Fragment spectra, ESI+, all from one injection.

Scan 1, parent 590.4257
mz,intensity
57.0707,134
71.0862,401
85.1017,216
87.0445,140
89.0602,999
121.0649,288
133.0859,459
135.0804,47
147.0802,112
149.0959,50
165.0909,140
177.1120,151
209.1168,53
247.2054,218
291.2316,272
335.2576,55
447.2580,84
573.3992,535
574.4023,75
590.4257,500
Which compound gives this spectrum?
Main product ions: 247.2054 C17H27O+, 121.0649 C8H9O+, 85.1017 C6H13+, 71.0862 C5H11+. [M+NH4]+ of C31H56O9; a weak lead is CCCCCCCCCc1ccc(OCCOCCOCCOCCOCCOCCOCCOCCO)cc1 or something close to it. Likely class: Phenol ethers. RT = 201 s.
Structure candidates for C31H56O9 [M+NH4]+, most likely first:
CCCCCCCCCc1ccc(OCCOCCOCCOCCOCCOCCOCCOCCO)cc1 42%
CCCCCCC(C)(C)c1ccc(OCCOCCOCCOCCOCCOCCOCCOCCO)cc1 7%
CCC(C)CCC(CC)c1ccc(OCCOCCOCCOCCOCCOCCOCCOCCO)cc1 3%
something else 48%

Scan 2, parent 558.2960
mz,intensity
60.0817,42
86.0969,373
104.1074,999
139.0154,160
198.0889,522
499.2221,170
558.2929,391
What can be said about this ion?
Tentatively the lipid LPC 18:2 (C26H50NO7P, [M+K]+). Another ion of the same compound would help confirm this. RT = 201 s

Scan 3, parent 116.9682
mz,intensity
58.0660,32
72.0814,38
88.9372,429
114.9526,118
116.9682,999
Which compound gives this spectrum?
Reads as inorganic or metal-containing ion. RT = 201 s

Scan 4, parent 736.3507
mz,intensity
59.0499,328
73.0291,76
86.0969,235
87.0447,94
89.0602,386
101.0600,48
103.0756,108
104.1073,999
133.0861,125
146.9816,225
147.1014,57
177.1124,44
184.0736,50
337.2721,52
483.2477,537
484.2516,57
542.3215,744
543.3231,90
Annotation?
Small ions: 104.1073 C5H14NO+, 89.0602 C4H9O2+, 86.0969 C5H12N+. Possible markers: 104.1073 (choline), 89.0602 (polyethylene glycol unit). No confident formula. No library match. RT = 201 s

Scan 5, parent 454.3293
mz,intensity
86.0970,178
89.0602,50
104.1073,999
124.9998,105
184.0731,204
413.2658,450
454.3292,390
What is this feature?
Fragments: 184.0731 C5H15NO4P+, 124.9998 C2H6O4P+, 104.1073 C5H14NO+, 86.0970 C5H12N+. Probably LPC O-14:0, C22H48NO6P, as [M+H]+. RT = 202 s

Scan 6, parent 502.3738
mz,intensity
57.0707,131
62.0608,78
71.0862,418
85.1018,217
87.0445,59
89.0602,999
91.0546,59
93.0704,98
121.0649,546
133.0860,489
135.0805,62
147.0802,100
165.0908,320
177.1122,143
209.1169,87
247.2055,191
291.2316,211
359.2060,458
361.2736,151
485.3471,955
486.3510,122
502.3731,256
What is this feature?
Fragments: 485.3471 C27H49O7+, 165.0908 C10H13O2+, 121.0649 C8H9O+, 71.0862 C5H11+. [M+NH4]+ of C27H48O7; a weak lead is CCCCCCCCCc1ccc(OCCOCCOCCOCCOCCOCCO)cc1 or something close to it. Likely class: Benzene and substituted derivatives. RT = 203 s.
Structure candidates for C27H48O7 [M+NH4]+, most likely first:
CCCCCCC(C)(C)c1ccc(OCCOCCOCCOCCOCCOCCO)cc1 21%
CCCCCCCCCc1ccc(OCCOCCOCCOCCOCCOCCO)cc1 14%
something else 65%

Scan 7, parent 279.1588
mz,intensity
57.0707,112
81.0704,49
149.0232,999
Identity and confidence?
Assigned ions: 149.0232 C8H5O3+, 81.0704 C6H9+, 57.0707 C4H9+. [M+H]+ of C16H22O4; a weak lead is Dibutyl phthalate, CCCCOC(=O)c1ccccc1C(=O)OCCCC or something close to it. Likely class: Benzene and substituted derivatives. RT = 204 s.
Structure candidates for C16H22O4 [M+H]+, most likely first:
Dibutyl phthalate, CCCCOC(=O)c1ccccc1C(=O)OCCCC 66%
Diisobutyl phthalate, CC(C)COC(=O)c1ccccc1C(=O)OCC(C)C 8%
something else 26%

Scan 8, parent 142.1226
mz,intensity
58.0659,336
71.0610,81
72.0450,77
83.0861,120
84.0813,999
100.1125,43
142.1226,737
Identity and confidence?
Fragments: 100.1125 C6H14N+, 84.0813 C5H10N+, 83.0861 C6H11+, 72.0450 C3H6NO+, 58.0659 C3H8N+. Ion C8H16NO+, likely [M+H]+ of C8H15NO; structure open. RT = 205 s

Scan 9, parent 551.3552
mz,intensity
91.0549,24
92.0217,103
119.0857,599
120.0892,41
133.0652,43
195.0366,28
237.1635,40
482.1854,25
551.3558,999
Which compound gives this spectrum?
Best ion formula, uncertain: C29H52NaO8+. Another ion of the same compound would help confirm this. RT = 206 s

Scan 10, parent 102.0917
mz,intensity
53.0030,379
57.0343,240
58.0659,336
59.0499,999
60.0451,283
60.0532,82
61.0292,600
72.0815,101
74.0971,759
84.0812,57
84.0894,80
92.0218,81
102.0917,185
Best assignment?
Losses from the precursor: CO to 74.0971, CH2O to 72.0815, C3H6 to 60.0451, C2H7N to 57.0343. Main product ions: 74.0971 C4H12N+, 59.0499 C3H7O+, 58.0659 C3H8N+. Best ion formula, uncertain: C5H12NO+. RT = 207 s

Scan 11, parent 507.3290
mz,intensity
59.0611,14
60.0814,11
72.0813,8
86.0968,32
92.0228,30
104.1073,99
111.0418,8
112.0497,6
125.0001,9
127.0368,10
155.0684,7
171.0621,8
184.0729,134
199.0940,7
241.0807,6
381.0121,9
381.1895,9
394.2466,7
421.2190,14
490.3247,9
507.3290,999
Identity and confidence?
Small ions: 104.1073 C5H14NO+, 86.0968 C5H12N+, 60.0814 C3H10N+. Possible markers: 104.1073 (choline). No confident formula. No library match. RT = 207 s

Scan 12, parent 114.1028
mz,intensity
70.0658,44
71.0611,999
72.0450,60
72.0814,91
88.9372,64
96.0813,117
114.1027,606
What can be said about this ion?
Main product ions: 72.0814 C4H10N+, 71.0611 C3H7N2+. Ion C5H12N3+, likely [M+H]+ of C5H11N3; structure open. RT = 208 s

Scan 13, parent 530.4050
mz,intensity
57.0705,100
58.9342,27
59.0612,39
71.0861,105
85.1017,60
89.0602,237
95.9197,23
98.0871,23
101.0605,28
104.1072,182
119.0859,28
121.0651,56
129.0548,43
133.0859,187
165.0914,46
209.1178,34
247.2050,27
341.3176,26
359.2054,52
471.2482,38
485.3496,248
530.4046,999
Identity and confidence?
Losses from the precursor: C2H7N to 485.3496. Best ion formula, uncertain: C29H56NO7+. This spectrum alone may not be enough to confirm it. RT = 208 s

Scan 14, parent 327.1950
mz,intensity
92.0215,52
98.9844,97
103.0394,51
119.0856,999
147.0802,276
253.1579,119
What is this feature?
Fragments: 147.0802 C10H11O+, 119.0856 C9H11+, 103.0394 C4H7O3+. Best ion formula, uncertain: C21H27O3+. RT = 208 s

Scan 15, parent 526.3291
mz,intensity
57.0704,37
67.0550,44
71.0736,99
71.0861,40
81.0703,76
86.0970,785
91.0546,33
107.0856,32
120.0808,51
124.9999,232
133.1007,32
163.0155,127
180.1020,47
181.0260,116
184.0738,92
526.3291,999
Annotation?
Candidate ion formulas, none certain: C28H49NO6P+ (90% of fragment height). If right, neutral C28H48NO6P, [M+H]+. Under C28H49NO6P+: fragment formulas: 184.0738 C5H15NO4P+, 181.0260 C5H10O5P+, 163.0155 C5H8O4P+, 124.9999 C2H6O4P+, 86.0970 C5H12N+, 81.0703 C6H9+. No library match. RT = 208 s

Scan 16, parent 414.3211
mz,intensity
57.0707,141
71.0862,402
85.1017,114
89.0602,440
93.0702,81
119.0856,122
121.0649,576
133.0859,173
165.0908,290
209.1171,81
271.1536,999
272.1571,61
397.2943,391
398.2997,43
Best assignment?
Fragment formulas: 165.0908 C10H13O2+, 121.0649 C8H9O+, 71.0862 C5H11+, 57.0707 C4H9+. The ion is C23H44NO5+. RT = 210 s

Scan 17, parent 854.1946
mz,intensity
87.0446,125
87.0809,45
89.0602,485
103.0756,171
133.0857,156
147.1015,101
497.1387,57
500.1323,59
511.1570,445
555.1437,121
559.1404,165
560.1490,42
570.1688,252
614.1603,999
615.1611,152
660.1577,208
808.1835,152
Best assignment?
Small ions: 103.0756 C5H11O2+, 89.0602 C4H9O2+, 87.0446 C4H7O2+. Possible markers: 89.0602 (polyethylene glycol unit). No confident formula. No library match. RT = 210 s

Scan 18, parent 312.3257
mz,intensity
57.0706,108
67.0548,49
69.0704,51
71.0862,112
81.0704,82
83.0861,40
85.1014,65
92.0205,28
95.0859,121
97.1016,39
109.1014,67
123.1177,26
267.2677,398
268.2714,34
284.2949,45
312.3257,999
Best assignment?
Losses from the precursor: C2H4 to 284.2949, C2H7N to 267.2677. Fragment formulas: 109.1014 C8H13+, 95.0859 C7H11+, 85.1014 C6H13+, 81.0704 C6H9+, 71.0862 C5H11+, 57.0706 C4H9+. Ion C20H42NO+, likely [M+H]+ of C20H41NO; structure open. RT = 210 s

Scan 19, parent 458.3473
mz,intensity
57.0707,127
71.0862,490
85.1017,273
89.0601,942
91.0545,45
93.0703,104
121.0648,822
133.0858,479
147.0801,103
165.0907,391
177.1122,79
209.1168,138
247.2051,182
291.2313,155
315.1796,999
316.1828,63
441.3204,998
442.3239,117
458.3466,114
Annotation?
Peaks explained: 165.0907 C10H13O2+, 121.0648 C8H9O+, 85.1017 C6H13+, 71.0862 C5H11+. The ion is C25H48NO6+. Likely class: Benzene and substituted derivatives. RT = 211 s

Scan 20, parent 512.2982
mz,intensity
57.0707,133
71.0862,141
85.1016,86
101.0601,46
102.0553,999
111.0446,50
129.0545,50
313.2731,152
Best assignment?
Small ions: 102.0553 C4H8NO2+, 85.1016 C6H13+, 71.0862 C5H11+. No confident formula. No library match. RT = 211 s

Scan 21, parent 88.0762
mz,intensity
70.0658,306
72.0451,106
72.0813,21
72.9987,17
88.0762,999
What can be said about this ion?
Losses from the precursor: H2O to 70.0658. Small ions: 72.0813 C4H10N+, 72.0451 C3H6NO+, 70.0658 C4H8N+. Possible markers: 70.0658 (proline immonium). No confident formula. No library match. RT = 212 s

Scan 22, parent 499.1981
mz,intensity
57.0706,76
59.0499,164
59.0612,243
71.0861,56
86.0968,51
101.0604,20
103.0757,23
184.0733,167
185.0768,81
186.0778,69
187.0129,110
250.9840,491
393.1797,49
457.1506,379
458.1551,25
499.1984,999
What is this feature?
Small ions: 86.0968 C5H12N+, 71.0861 C5H11+. No confident formula. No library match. RT = 213 s

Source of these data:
Organism or sample type: Homo sapiens
Mass spectrometer: Q-Exactive MS
Study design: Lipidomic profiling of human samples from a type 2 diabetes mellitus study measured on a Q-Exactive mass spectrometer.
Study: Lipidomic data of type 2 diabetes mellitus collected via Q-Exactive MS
